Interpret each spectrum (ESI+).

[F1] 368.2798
101.0598	100	C5H9O2+
231.1379	6
245.1539	7
259.1690	6
287.1645	14
305.1747	17
305.2112	12	C19H29O3+ loss of C2H9NO
315.1584	9
319.1556	6
333.1333	6
333.1698	24
333.2066	7
351.1431	6
351.1799	25
Assignment: Likely formula C21H34O4 ([M+NH4]+, ion C21H38NO4+). Retention time: 7.4 min.

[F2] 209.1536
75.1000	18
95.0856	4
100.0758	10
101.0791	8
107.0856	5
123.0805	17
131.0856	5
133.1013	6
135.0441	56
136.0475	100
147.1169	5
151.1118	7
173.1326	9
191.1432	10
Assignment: Likely formula C13H20O2 ([M+H]+, ion C13H21O2+). Retention time: 7.5 min.

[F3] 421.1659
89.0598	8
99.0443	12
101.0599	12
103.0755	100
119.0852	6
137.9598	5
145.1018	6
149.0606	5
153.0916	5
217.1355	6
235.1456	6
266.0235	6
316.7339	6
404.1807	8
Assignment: Low-mass fragments fit 153.0916 C9H13O2+, 103.0755 C5H11O2+, 101.0599 C5H9O2+, 99.0443 C5H7O2+, 89.0598 C4H9O2+. Retention time: 7.4 min.

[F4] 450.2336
83.0493	6	C5H7O+
111.0442	11	C6H7O2+
127.0753	4
129.0544	3
155.0704	100	C8H11O3+
173.0810	21	C8H13O4+
199.0962	3
217.1073	18	C10H17O5+
261.1321	3
345.1557	2
389.1808	14	C18H29O9+ loss of C2H7NO
433.2074	100	C20H33O10+ loss of NH3
Assignment: Likely 1,4,7,14,17,20-hexaoxacyclohexacosane-8,13,21,26-tetrone, O=C1CCCCC(=O)OCCOCCOC(=O)CCCCC(=O)OCCOCCO1 (C20H32O10, [M+NH4]+). Likely class: Carboxylic acids and derivatives. Retention time: 7.6 min.
Chance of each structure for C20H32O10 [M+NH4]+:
  0.73 1,4,7,14,17,20-hexaoxacyclohexacosane-8,13,21,26-tetrone, O=C1CCCCC(=O)OCCOCCOC(=O)CCCCC(=O)OCCOCCO1
  0.27 something else

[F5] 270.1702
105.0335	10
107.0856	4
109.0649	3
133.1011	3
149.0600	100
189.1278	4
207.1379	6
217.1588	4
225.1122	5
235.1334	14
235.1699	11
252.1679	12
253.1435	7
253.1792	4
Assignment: Composition C14H24NO4+; not identified further. Some main peaks are unassigned, so the spectrum may be mixed. Retention time: 7.6 min.

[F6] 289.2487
90.9767	4
107.0858	3
121.1016	2
163.1484	3
173.1327	3
180.1750	11	C12H22N+
181.1590	2
198.1860	2
208.1695	6	C13H22NO+ loss of C2H11NO2
226.1804	100	C13H24NO2+ loss of C2H9NO
244.1913	5	C13H26NO3+ loss of C2H7N
Assignment: Best ion formula, uncertain: C15H33N2O3+. Retention time: 7.5 min.

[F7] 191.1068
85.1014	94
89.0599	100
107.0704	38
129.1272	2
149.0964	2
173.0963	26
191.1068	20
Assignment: Likely formula C12H14O2 ([M+H]+, ion C12H15O2+). Retention time: 7.6 min.

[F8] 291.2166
81.0702	35	C6H9+
97.0647	28	C6H9O+
99.0442	16	C5H7O2+
99.0806	41	C6H11O+
115.0754	70	C6H11O2+
129.0698	17	C10H9+
131.0860	29	C10H11+
145.1014	17	C11H13+
147.0806	20	C10H11O+
157.1227	100	C9H17O2+
178.1310	17
229.1429	17	C12H21O4+ loss of C3H10O
273.1491	17
273.1853	61
Assignment: Likely formula C15H30O5 ([M+H]+, ion C15H31O5+). Retention time: 7.5 min.

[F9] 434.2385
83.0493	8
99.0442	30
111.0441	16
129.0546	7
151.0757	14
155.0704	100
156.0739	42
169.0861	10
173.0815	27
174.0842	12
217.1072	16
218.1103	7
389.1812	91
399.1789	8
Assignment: Mass differences fit C2H7N to 389.1812. Low-mass fragments fit 173.0815 C8H13O4+, 169.0861 C9H13O3+, 155.0704 C8H11O3+, 151.0757 C9H11O2+, 129.0546 C6H9O3+, 111.0441 C6H7O2+, 99.0442 C5H7O2+, 83.0493 C5H7O+. Retention time: 7.6 min.

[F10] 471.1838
99.0441	4	C5H7O2+
114.0913	3
163.0753	2	C10H11O2+
181.0709	2	C6H13O6+
195.0628	21	C8H12NaO4+
198.1491	4
213.0736	14	C8H14NaO5+
281.0998	27	C12H18NaO6+
299.1107	20	C12H20NaO7+
367.1371	14	C16H24NaO8+
385.1466	14	C16H26NaO9+ loss of C4H6O2
394.3071	6
419.6844	2
471.1833	100	C20H32NaO11+ precursor
Assignment: Likely CC(O)CC(=O)OC(C)CC(=O)OC(C)CC(=O)OC(C)CC(=O)OC(C)CC(=O)O (C20H32O11, [M+Na]+). Likely class: Carboxylic acids and derivatives. Retention time: 7.4 min.
Chance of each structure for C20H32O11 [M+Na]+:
  0.77 CC(O)CC(=O)OC(C)CC(=O)OC(C)CC(=O)OC(C)CC(=O)OC(C)CC(=O)O
  0.23 something else

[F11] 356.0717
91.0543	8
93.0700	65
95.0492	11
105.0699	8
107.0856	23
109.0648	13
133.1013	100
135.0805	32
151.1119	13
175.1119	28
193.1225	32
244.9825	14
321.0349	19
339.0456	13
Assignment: Tentative formulas, best first: C16H19ClNO4S+ (100% of fragment height). Mass differences fit NH3 to 339.0456, H2O + NH3 to 321.0349. Low-mass fragments fit 151.1119 C10H15O+, 135.0805 C9H11O+, 133.1013 C10H13+, 109.0648 C7H9O+, 107.0856 C8H11+, 105.0699 C8H9+, 95.0492 C6H7O+, 93.0700 C7H9+, 91.0543 C7H7+. Retention time: 7.5 min.

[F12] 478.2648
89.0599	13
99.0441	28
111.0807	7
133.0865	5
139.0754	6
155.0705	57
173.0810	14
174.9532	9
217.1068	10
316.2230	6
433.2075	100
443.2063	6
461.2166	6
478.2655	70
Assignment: Mass differences fit C2H7N to 433.2075. Low-mass fragments fit 173.0810 C8H13O4+, 155.0705 C8H11O3+, 139.0754 C8H11O2+, 133.0865 C6H13O3+, 111.0807 C7H11O+, 99.0441 C5H7O2+, 89.0599 C4H9O2+. Retention time: 7.6 min.

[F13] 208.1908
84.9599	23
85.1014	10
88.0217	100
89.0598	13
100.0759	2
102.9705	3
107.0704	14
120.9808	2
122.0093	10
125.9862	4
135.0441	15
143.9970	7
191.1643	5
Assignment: Composition C10H26NO3+; not identified further. A better scan would help confirm this. Some main peaks are unassigned, so the spectrum may be mixed. Retention time: 7.6 min.

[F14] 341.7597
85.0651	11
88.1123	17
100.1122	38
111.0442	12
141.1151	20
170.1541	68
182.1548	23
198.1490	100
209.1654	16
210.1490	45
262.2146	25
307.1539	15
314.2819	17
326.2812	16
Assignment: Low-mass fragments fit 111.0442 C6H7O2+, 100.1122 C6H14N+, 88.1123 C5H14N+, 85.0651 C5H9O+. Retention time: 7.4 min.

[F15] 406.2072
83.0494	5	C5H7O+
111.0442	9	C6H7O2+
127.0755	3
129.0548	3
155.0704	83	C8H11O3+
173.0811	27	C8H13O4+
199.0964	2
217.1074	16	C10H17O5+
261.1334	4	C12H21O6+
345.1548	6	C16H25O8+ loss of C2H7NO
389.1812	100	C18H29O9+ loss of NH3
Assignment: Tentatively 1,4,7,14,17-pentaoxacyclotricosane-8,13,18,23-tetrone, O=C1CCCCC(=O)OCCOC(=O)CCCCC(=O)OCCOCCO1 (C18H28O9, [M+NH4]+). Likely class: Carboxylic acids and derivatives. Retention time: 7.7 min.
Chance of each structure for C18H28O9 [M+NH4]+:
  0.64 1,4,7,14,17-pentaoxacyclotricosane-8,13,18,23-tetrone, O=C1CCCCC(=O)OCCOC(=O)CCCCC(=O)OCCOCCO1
  0.36 something else

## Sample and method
Source given for the study: environmental samples
Mass spectrometer: Q Exactive
Study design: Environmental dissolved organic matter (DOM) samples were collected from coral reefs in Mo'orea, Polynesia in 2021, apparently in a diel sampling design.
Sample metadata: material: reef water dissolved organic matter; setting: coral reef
Dataset: Moorea2021 Diel PearlJam Recharge
